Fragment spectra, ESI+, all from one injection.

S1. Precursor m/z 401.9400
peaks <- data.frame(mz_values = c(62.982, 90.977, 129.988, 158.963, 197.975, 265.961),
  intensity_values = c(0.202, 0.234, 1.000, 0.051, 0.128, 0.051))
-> Likely inorganic or metal-containing ion. Elutes at 11.5 min.

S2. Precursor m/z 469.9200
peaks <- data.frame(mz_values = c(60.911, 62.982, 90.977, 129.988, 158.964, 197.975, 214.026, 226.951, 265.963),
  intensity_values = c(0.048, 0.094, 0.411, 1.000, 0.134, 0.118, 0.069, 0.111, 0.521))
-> Likely inorganic or metal-containing ion. Elutes at 11.7 min.

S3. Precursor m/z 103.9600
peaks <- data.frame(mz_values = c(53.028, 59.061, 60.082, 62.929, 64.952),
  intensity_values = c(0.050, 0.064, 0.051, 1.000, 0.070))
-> Likely inorganic or metal-containing ion. A better scan would help confirm this. Elutes at 11.7 min.

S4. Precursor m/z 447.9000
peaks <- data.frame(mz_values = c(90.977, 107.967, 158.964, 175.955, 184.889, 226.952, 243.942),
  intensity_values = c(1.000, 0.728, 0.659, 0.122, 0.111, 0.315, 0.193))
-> Likely inorganic or metal-containing ion. Elutes at 11.8 min.

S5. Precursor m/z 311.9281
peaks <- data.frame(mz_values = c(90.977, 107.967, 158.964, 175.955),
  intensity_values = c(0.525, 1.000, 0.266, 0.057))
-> Likely inorganic or metal-containing ion. Elutes at 11.8 min.

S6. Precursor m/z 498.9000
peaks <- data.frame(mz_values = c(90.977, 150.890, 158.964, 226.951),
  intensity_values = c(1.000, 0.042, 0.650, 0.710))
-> Probably not a sample metabolite as such: salt cluster ion, C7H3O10F6Na6+. Elutes at 11.4 min.

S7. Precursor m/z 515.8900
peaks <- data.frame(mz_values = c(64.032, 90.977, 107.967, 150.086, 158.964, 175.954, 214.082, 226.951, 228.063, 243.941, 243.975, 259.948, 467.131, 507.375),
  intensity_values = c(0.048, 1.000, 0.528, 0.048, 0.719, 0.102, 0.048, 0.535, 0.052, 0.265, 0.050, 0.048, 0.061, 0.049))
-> Likely inorganic or metal-containing ion. Elutes at 11.8 min.

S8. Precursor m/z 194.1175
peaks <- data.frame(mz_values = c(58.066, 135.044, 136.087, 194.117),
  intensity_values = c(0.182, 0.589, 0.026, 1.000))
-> [M]+ of C11H16NO2; best candidate, uncertain: (4-carboxyphenyl)methyl-trimethylazanium, C[N+](C)(C)Cc1ccc(C(=O)O)cc1. Elutes at 11.8 min.
Peaks: m/z 58.066 C3H8N+; m/z 135.044 C8H7O2+ (loss of C3H9N); m/z 194.117 precursor
Ranked candidates for C11H16NO2 [M]+: (4-carboxyphenyl)methyl-trimethylazanium, C[N+](C)(C)Cc1ccc(C(=O)O)cc1 0.57; (3-carboxyphenyl)methyl-trimethylazanium, C[N+](C)(C)Cc1cccc(C(=O)O)c1 0.06; not listed 0.37

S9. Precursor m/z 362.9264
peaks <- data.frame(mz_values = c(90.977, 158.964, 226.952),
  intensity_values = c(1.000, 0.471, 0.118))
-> Probably not a sample metabolite as such: salt cluster ion, C5H5O10Na6+. Elutes at 11.7 min.

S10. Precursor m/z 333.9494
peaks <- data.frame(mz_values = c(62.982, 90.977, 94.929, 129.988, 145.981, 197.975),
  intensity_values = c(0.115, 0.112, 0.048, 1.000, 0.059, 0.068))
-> Likely inorganic or metal-containing ion. Elutes at 11.6 min.

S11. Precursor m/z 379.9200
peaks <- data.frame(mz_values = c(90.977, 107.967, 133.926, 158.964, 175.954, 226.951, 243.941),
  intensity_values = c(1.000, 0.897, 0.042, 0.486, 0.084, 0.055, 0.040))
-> Likely inorganic or metal-containing ion. Elutes at 11.7 min.

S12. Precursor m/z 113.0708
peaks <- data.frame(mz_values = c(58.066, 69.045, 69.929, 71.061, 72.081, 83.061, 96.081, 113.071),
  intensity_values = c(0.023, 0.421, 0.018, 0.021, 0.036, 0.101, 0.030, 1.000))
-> [M+H]+ of C5H8N2O; best candidate, uncertain: OCCn1ccnc1. Likely class: Azoles. Elutes at 11.8 min.
Peaks: m/z 58.066 C3H8N+ (loss of C2HNO); m/z 69.045 C3H5N2+ (loss of C2H4O); m/z 71.061 C3H7N2+ (loss of C2H2O); m/z 83.061 C4H7N2+ (loss of CH2O); m/z 113.071 precursor
Ranked candidates for C5H8N2O [M+H]+: OCCn1ccnc1 0.58; not listed 0.42

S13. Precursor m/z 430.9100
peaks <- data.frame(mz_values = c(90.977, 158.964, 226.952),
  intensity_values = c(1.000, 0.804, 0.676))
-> Likely inorganic or metal-containing ion. Elutes at 11.6 min.

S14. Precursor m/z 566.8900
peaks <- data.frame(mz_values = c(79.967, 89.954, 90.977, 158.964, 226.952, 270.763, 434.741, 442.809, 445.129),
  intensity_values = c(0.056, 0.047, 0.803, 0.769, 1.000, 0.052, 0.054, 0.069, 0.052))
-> Likely inorganic or metal-containing ion. Elutes at 11.7 min.

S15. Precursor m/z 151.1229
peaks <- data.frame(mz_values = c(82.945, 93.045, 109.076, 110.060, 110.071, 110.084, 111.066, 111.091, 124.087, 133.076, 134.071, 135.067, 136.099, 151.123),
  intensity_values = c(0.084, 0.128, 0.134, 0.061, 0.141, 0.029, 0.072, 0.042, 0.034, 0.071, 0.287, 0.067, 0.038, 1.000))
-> Tentative composition C9H15N2+. Elutes at 11.8 min.

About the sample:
Organism: Homo sapiens
Mass spectrometer: Q Exactive
Preparation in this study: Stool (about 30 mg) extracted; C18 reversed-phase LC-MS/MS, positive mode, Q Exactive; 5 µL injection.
Run details: material: feces; method: C18 reversed-phase, positive mode, Q Exactive; clinical group: inflammatory bowel disease
Title: SEED - Hyperbaric
Keywords: stool
MassIVE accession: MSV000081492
